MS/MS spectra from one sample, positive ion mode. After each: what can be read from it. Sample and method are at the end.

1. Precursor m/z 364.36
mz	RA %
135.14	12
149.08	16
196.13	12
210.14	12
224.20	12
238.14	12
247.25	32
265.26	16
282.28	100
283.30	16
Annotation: Best ion formula, uncertain: C24H46NO+. Eluted at 29.9 min.

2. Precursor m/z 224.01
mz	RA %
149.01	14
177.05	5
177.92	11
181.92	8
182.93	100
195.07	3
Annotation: Likely inorganic or metal-containing ion. Eluted at 2.8 min.

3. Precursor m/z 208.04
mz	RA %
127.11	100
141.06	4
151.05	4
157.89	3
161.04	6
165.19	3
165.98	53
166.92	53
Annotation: Likely inorganic or metal-containing ion. This scan alone may not settle the call. Eluted at 25.2 min.

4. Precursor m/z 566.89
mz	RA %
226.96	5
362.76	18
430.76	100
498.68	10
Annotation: Likely inorganic or metal-containing ion. Eluted at 1.5 min.

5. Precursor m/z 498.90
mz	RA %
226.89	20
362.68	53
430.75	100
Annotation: Likely inorganic or metal-containing ion. Eluted at 1.5 min.

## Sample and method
Sample origin: Thalassiosira pseudonana
Instrument: Thermo Scientific LTQ FT Ultra
Extract: 90:10 water:acetonitrile
Method: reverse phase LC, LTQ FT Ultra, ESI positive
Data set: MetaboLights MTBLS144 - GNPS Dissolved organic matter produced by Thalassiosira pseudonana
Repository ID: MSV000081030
